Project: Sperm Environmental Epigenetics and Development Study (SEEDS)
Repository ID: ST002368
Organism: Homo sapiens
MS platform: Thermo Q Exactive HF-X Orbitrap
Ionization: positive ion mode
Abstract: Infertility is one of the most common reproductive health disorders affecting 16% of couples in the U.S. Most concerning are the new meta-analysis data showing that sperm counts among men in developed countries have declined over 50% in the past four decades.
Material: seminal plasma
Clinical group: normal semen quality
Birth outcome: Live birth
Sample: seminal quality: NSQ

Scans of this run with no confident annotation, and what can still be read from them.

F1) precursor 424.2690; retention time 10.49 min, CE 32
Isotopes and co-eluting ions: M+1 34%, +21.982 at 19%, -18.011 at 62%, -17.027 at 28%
53.0223/0.017
61.0368/0.021
81.0704/0.032 C6H9+
93.0725/0.019
107.0730/0.037 C7H9N+•
120.0810/0.025 C8H10N+
156.1382/0.275 C9H18NO+
157.1036/0.027
202.1437/0.263 C10H20NO3+
213.0893/0.022
235.1598/0.049
260.1672/0.048
278.1784/0.107
306.1731/0.035
324.1814/0.300 C17H26NO5+
356.0441/0.023
357.2693/0.024
392.1809/0.029
406.2665/0.108
424.2696/1.000 C23H38NO6+ precursor
The ion is C23H38NO6+. A better scan would help confirm this. (p = 0.97)

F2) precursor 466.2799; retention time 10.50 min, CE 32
71.0854/0.238 C5H11+
81.0701/0.246 C6H9+
84.0443/0.140 C4H6NO+
84.0805/0.296 C5H10N+
86.0969/0.179 C5H12N+
99.0802/0.287 C6H11O+
105.0703/0.206 C8H9+
120.0805/0.219 C8H10N+
131.0859/0.206 C10H11+
143.0854/0.159 C11H11+
145.1023/0.265 C11H13+
157.1014/0.144 C12H13+
159.1169/0.377 C12H15+
169.1012/0.271 C13H13+
173.1326/0.207 C13H17+
183.1172/0.140 C14H15+
185.1307/0.173
187.1107/0.423
201.1293/0.222
205.1234/0.279 C13H17O2+
222.1488/0.259 C13H20NO2+
235.1542/0.225 C11H23O5+
236.1653/0.490 C14H22NO2+
290.2133/0.248
301.2154/0.298 C20H29O2+
302.7750/0.147
320.1853/0.200 C18H26NO4+
336.2562/0.570
358.2362/0.206
366.1918/0.913 C19H28NO6+
402.2929/0.375
420.2936/1.000
434.2886/0.272
448.3130/0.856
456.8058/0.273
457.2960/0.141
Ion formula probably C25H40NO7+. (p = 0.54) The spectrum may be mixed.

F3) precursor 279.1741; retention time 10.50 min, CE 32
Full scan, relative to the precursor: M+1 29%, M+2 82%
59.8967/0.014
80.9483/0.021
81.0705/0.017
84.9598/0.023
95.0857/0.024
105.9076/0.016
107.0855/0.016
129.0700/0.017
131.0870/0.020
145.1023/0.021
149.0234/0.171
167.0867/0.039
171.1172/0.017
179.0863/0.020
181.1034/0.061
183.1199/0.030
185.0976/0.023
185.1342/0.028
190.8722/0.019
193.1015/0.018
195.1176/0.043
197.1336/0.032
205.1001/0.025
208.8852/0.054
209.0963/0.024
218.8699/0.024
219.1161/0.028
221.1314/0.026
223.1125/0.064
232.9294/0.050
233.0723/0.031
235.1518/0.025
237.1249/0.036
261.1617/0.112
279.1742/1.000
The ion is C20H23O+. A better scan would help confirm this.

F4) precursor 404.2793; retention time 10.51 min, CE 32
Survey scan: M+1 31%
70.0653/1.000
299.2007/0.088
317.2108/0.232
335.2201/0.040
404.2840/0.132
Candidate ion formulas, none certain: C24H38NO4+, score 0.82. If C24H38NO4+: assigned ions: 317.2108 C20H29O3+, 299.2007 C20H27O2+, 70.0653 C4H8N+.

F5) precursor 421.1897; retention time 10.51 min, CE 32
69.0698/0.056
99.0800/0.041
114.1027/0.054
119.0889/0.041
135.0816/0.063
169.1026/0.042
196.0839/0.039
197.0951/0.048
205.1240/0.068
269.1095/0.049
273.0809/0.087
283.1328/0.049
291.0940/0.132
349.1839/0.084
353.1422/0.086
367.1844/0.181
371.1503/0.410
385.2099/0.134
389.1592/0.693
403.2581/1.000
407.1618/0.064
Fragments with one fitting formula: 114.1027 C5H12N3+, 69.0698 C5H9+. The spectrum may be mixed.

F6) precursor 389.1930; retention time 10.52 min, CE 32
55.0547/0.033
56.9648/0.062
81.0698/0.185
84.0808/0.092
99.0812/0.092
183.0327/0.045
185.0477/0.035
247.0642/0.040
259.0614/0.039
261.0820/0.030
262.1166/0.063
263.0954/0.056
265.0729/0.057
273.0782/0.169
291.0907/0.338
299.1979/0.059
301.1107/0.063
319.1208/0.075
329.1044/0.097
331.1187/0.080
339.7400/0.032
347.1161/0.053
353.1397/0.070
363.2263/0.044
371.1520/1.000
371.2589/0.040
Ion formula probably C20H30NaO6+. Another ion of the same compound would help confirm this. The spectrum may be mixed.

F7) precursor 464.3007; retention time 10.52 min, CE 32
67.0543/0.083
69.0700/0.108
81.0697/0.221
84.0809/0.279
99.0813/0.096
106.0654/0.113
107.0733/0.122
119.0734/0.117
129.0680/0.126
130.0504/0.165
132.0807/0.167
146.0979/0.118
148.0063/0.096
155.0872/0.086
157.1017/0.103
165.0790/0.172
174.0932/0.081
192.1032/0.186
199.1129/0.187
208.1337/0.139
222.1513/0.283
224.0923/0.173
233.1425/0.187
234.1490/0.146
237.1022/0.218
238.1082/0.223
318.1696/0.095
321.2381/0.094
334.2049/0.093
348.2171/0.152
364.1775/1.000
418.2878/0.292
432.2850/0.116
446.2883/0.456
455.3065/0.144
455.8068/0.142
Ion formula probably C26H42NO6+. The spectrum may be mixed.

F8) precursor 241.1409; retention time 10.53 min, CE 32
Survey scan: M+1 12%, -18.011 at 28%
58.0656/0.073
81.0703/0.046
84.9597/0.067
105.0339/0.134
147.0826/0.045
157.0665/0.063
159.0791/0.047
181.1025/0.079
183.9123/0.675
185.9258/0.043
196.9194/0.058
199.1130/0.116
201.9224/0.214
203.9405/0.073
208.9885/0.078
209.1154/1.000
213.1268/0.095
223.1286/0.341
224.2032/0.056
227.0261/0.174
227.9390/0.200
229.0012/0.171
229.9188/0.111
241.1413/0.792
Ion formula probably C17H19O+. What was isolated is the M+2 isotope of that ion.

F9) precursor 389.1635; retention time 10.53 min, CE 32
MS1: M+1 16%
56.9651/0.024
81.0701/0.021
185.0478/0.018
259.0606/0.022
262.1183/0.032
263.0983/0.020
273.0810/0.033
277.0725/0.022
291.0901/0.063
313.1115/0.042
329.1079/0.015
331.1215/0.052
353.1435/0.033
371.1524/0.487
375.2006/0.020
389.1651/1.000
Reads as metal adduct ion. (p = 0.52)

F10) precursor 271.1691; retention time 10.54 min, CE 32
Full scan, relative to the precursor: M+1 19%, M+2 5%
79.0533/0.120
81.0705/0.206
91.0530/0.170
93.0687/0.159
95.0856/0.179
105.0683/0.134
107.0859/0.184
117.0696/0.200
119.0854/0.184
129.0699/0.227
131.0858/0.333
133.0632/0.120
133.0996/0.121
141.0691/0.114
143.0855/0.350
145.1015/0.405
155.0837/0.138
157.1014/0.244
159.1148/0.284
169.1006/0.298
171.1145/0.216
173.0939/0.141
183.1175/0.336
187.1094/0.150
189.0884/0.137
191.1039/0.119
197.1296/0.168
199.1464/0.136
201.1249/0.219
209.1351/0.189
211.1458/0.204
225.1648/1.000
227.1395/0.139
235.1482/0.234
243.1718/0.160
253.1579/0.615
Neutral losses: H2O to 253.1579, 2 H2O to 235.1482, CH2O2 to 225.1648. Fragments with one fitting formula: 169.1006 C13H13+, 157.1014 C12H13+, 145.1015 C11H13+, 143.0855 C11H11+, 131.0858 C10H11+, 129.0699 C10H9+, 119.0854 C9H11+, 117.0696 C9H9+, 107.0859 C8H11+, 95.0856 C7H11+, 81.0705 C6H9+.

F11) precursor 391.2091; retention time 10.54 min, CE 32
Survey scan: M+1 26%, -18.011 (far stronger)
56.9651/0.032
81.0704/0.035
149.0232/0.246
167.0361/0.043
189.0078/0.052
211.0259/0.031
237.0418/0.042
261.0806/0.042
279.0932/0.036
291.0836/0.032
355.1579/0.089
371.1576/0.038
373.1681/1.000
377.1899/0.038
Likely formula C20H32O6 ([M+Na]+, ion C20H32NaO6+).

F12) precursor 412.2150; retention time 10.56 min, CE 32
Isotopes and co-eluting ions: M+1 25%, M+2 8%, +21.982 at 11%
81.0701/0.128 C6H9+
91.0546/0.066 C7H7+
93.0703/0.039
100.1122/0.198 C6H14N+
102.0375/0.060 C4H8NS+
105.0707/0.059 C8H9+
107.0868/0.039
109.1020/0.046 C8H13+
114.1023/0.055
117.0708/0.122 C9H9+
119.0865/0.045 C9H11+
129.0700/0.260 C10H9+
131.0168/0.084 C5H7O2S+
131.0855/0.145 C10H11+
132.0120/0.055 C4H6NO2S+
143.0856/0.177 C11H11+
145.1022/0.071 C11H13+
148.0426/0.348 C5H10NO2S+
157.1002/0.143
169.1025/0.046
171.1181/0.081
173.1323/0.046 C13H17+
175.0762/0.057 C11H11O2+
185.0965/0.047 C13H13O+
187.1494/0.056
189.0939/0.065 C9H17O2S+
201.1663/0.048 C12H25S+
203.1068/0.073 C13H15O2+
213.1642/0.275 C16H21+
217.1278/0.064
227.1806/0.123 C17H23+
247.1699/0.065 C16H23O2+
255.1752/0.070 C18H23O+
273.1850/1.000 C18H25O2+
310.2023/0.075 C17H28NO4+
394.2071/0.136
Likely formula C21H33NO5S ([M+H]+, ion C21H34NO5S+). (p = 0.81)

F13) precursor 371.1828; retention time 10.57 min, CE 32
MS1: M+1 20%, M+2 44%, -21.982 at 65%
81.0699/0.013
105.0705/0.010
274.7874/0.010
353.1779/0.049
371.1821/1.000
Ion formula probably C20H28NaO5+.

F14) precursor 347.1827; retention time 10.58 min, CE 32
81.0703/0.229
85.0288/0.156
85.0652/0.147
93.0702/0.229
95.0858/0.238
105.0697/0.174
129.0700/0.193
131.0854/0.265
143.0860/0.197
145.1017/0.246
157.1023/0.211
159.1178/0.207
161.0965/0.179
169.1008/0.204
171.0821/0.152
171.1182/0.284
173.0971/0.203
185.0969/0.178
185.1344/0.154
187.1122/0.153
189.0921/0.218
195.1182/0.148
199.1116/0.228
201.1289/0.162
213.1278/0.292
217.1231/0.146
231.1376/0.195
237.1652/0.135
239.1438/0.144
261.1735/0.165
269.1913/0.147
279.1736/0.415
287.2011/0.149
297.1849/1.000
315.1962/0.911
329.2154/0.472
Ion formula probably C18H28NaO5+. A better scan would help confirm this. The spectrum may be mixed.

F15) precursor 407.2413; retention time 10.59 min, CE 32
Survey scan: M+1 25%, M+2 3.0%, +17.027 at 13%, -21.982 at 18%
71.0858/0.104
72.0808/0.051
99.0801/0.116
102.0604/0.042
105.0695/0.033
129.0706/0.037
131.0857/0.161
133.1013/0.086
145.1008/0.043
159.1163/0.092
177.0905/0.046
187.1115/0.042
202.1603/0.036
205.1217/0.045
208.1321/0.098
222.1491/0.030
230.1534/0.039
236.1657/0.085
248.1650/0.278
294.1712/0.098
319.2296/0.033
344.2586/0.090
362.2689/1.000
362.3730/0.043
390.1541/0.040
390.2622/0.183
Fragments with one fitting formula: 133.1013 C10H13+, 131.0857 C10H11+, 99.0801 C6H11O+, 72.0808 C4H10N+, 71.0858 C5H11+.

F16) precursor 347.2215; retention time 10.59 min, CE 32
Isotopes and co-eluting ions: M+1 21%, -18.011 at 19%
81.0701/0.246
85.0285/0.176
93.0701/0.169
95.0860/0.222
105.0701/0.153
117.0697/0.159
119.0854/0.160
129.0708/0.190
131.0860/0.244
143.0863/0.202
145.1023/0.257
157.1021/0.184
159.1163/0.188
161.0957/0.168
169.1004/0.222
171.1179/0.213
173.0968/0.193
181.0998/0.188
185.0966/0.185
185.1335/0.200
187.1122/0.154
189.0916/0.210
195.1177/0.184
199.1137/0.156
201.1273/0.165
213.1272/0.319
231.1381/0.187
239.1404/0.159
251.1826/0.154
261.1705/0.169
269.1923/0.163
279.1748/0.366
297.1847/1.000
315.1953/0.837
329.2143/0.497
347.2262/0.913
Neutral losses: CH4O to 315.1953. Fragments with one fitting formula: 159.1163 C12H15+, 131.0860 C10H11+, 119.0854 C9H11+, 117.0697 C9H9+, 105.0701 C8H9+, 95.0860 C7H11+, 93.0701 C7H9+, 85.0285 C4H5O2+, 81.0701 C6H9+.
